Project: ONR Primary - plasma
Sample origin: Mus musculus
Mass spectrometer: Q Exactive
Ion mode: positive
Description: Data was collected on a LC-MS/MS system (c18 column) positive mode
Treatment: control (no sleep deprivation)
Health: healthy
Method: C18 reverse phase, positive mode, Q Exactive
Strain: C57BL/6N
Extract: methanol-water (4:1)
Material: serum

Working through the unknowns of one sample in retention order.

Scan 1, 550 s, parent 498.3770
55.0183 : 0.19 [C3H3O+], 57.0703 : 0.11 [C4H9+], 59.0496 : 0.35 [C3H7O+], 67.0544 : 0.10 [C5H7+]
69.0702 : 0.10 [C5H9+], 70.0653 : 0.04, 71.0858 : 0.09 [C5H11+], 81.0701 : 0.15 [C6H9+]
83.0855 : 0.07 [C6H11+], 87.0439 : 0.07 [C4H7O2+], 95.0853 : 0.13 [C7H11+], 97.1011 : 0.07 [C7H13+]
98.0599 : 0.04 [C5H8NO+], 109.1010 : 0.10 [C8H13+], 113.0596 : 0.95 [C6H9O2+], 123.1165 : 0.07 [C9H15+]
126.0220 : 0.20, 171.0142 : 0.21, 294.2798 : 0.04, 310.2737 : 0.14 [C19H36NO2+]
336.2885 : 0.04 [C21H38NO2+], 340.2849 : 0.07 [C20H38NO3+], 354.3014 : 0.07 [C21H40NO3+], 456.3683 : 0.66 [C26H50NO5+ (loss of C2H2O)]
456.4276 : 0.04, 457.3716 : 0.10, 480.3675 : 0.20 [C28H50NO5+ (loss of H2O)], 498.3788 : 1.00 [precursor]
ID: Best ion formula, uncertain: C28H52NO6+. Confidence 0.90.

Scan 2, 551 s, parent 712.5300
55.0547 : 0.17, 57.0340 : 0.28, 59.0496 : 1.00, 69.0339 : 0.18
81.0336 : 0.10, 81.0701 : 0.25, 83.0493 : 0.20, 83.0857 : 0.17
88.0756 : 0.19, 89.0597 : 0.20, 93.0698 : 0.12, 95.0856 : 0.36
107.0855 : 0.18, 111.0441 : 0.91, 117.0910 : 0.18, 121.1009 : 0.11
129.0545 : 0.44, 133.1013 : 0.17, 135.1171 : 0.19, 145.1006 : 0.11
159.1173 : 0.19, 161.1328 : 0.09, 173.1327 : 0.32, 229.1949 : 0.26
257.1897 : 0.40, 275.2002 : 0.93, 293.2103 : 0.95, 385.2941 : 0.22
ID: By mass alone: 173.1327 C13H17+, 161.1328 C12H17+, 159.1173 C12H15+, 145.1006 C11H13+, 135.1171 C10H15+, 133.1013 C10H13+, 129.0545 C6H9O3+, 121.1009 C9H13+, 117.0910 C6H13O2+, 111.0441 C6H7O2+, 107.0855 C8H11+, 95.0856 C7H11+, 93.0698 C7H9+, 89.0597 C4H9O2+, 88.0756 C4H10NO+, 83.0857 C6H11+, 83.0493 C5H7O+, 81.0701 C6H9+, 81.0336 C5H5O+, 69.0339 C4H5O+, 59.0496 C3H7O+, 57.0340 C3H5O+, 55.0547 C4H7+. Candidate ion formulas, none certain: C47H70NO4+ 0.38; C40H75NO7P+ 0.15.

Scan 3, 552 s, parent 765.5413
55.0547 : 0.06 [C4H7+], 57.0340 : 0.30 [C3H5O+], 57.0704 : 0.18 [C4H9+], 59.0496 : 1.00 [C3H7O+]
67.0546 : 0.10 [C5H7+], 69.0703 : 0.17 [C5H9+], 71.0859 : 0.22 [C5H11+], 79.0545 : 0.06 [C6H7+]
81.0701 : 0.18 [C6H9+], 83.0855 : 0.09 [C6H11+], 85.1012 : 0.07 [C6H13+], 87.0441 : 0.19 [C4H7O2+]
89.0598 : 0.19, 91.0544 : 0.06 [C7H7+], 93.0696 : 0.05 [C7H9+], 95.0855 : 0.20 [C7H11+]
109.1015 : 0.08 [C8H13+], 111.0437 : 0.11 [C6H7O2+], 115.0752 : 0.10 [C6H11O2+], 117.0910 : 0.30 [C6H13O2+]
129.0542 : 0.06 [C6H9O3+], 131.0858 : 0.08 [C10H11+], 133.0863 : 0.08, 140.0675 : 0.05
282.2796 : 0.09, 308.2927 : 0.06, 625.5248 : 0.07, 765.5408 : 0.08 [precursor]
ID: Best ion formula, uncertain: C42H79NaO8P+. This ion alone may not settle the call. Confidence 0.55.

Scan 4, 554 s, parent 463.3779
55.0548 : 0.15 [C4H7+], 57.0704 : 0.64 [C4H9+], 67.0547 : 0.17 [C5H7+], 69.0702 : 0.41 [C5H9+]
71.0858 : 0.77 [C5H11+], 81.0700 : 0.54 [C6H9+], 83.0856 : 0.37 [C6H11+], 85.1013 : 0.42 [C6H13+]
89.0597 : 0.76, 95.0855 : 0.56 [C7H11+], 97.1013 : 0.35 [C7H13+], 107.0855 : 0.17 [C8H11+]
109.1011 : 0.34 [C8H13+], 111.1168 : 0.25 [C8H15+], 121.1012 : 0.17 [C9H13+], 123.0802 : 0.18 [C8H11O+]
123.1167 : 0.09 [C9H15+], 125.0597 : 0.09 [C7H9O2+], 127.0751 : 0.54 [C7H11O2+], 133.0861 : 0.38
133.1012 : 0.09 [C10H13+], 139.0753 : 1.00 [C8H11O2+], 177.0911 : 0.22 [C11H13O2+], 195.1224 : 0.17
347.3308 : 0.20 [C24H43O+], 417.3727 : 0.19 [C28H49O2+ (loss of CH2O2)], 445.3618 : 0.38, 463.3712 : 0.37
ID: A weak lead: MG 26:4, C29H50O4, [M+H]+. Confidence 0.51.

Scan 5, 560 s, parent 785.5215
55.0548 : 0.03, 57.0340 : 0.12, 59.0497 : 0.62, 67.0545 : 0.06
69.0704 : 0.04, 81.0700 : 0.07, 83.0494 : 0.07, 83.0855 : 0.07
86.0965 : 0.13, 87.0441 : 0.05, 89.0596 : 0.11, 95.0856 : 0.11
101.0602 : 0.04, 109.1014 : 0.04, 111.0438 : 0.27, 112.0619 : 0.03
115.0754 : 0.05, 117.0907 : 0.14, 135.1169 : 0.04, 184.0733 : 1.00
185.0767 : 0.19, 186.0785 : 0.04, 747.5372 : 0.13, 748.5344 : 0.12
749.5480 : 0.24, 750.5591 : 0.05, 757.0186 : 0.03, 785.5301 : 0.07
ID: Mass differences fit HCl to 749.5480. By mass alone: 115.0754 C6H11O2+, 95.0856 C7H11+, 89.0596 C4H9O2+, 87.0441 C4H7O2+, 86.0965 C5H12N+, 83.0855 C6H11+, 83.0494 C5H7O+, 81.0700 C6H9+, 67.0545 C5H7+, 59.0497 C3H7O+, 57.0340 C3H5O+.

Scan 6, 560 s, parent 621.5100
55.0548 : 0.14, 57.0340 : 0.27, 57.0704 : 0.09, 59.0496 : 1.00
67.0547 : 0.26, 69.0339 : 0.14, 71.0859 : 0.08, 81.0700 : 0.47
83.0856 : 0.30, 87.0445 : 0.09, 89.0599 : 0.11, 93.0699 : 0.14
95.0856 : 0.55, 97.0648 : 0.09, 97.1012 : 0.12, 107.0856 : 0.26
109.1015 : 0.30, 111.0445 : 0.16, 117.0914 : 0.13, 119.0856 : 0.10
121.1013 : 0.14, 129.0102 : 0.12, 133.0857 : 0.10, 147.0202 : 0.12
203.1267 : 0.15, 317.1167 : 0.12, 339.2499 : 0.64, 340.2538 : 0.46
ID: By mass alone: 121.1013 C9H13+, 119.0856 C9H11+, 117.0914 C6H13O2+, 111.0445 C6H7O2+, 109.1015 C8H13+, 107.0856 C8H11+, 97.1012 C7H13+, 97.0648 C6H9O+, 95.0856 C7H11+, 93.0699 C7H9+, 89.0599 C4H9O2+, 87.0445 C4H7O2+, 83.0856 C6H11+, 81.0700 C6H9+, 71.0859 C5H11+, 69.0339 C4H5O+, 67.0547 C5H7+, 59.0496 C3H7O+, 57.0704 C4H9+, 57.0340 C3H5O+, 55.0548 C4H7+.

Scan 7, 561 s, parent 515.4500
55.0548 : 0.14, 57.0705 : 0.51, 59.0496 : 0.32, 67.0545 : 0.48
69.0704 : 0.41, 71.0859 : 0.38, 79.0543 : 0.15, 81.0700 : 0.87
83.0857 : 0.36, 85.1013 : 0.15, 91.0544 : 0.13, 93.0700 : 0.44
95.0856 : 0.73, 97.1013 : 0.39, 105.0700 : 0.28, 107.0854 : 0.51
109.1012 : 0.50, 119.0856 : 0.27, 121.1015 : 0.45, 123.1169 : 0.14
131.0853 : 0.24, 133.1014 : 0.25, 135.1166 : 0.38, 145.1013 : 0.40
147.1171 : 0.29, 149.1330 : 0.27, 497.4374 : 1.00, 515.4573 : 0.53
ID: By mass alone: 149.1330 C11H17+, 147.1171 C11H15+, 145.1013 C11H13+, 135.1166 C10H15+, 133.1014 C10H13+, 131.0853 C10H11+, 123.1169 C9H15+, 121.1015 C9H13+, 119.0856 C9H11+, 109.1012 C8H13+, 107.0854 C8H11+, 105.0700 C8H9+, 97.1013 C7H13+, 95.0856 C7H11+, 93.0700 C7H9+, 91.0544 C7H7+, 85.1013 C6H13+, 83.0857 C6H11+, 81.0700 C6H9+, 79.0543 C6H7+, 71.0859 C5H11+, 69.0704 C5H9+, 67.0545 C5H7+, 59.0496 C3H7O+, 57.0705 C4H9+, 55.0548 C4H7+. Candidate ion formulas, none certain: C31H63O3S+ 0.33.

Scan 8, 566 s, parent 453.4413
55.0550 : 0.03, 57.0704 : 0.03, 69.0702 : 0.07 [C5H9+], 72.0447 : 0.17 [C3H6NO+]
81.0701 : 0.03, 83.0858 : 0.03, 95.0854 : 0.04, 128.1433 : 0.74 [C8H18N+]
142.1590 : 0.06 [C9H20N+], 156.1750 : 0.04 [C10H22N+], 170.1539 : 1.00 [C10H20NO+], 171.1571 : 0.04
184.1696 : 0.06 [C11H22NO+], 198.1852 : 0.06 [C12H24NO+], 256.2633 : 0.04 [C16H34NO+], 270.2795 : 0.05 [C17H36NO+]
284.2944 : 0.52 [C18H38NO+], 285.2985 : 0.06
ID: C28H57N2O2+; most likely C28H56N2O2 as [M+H]+. No structure assigned. Confidence 0.74.
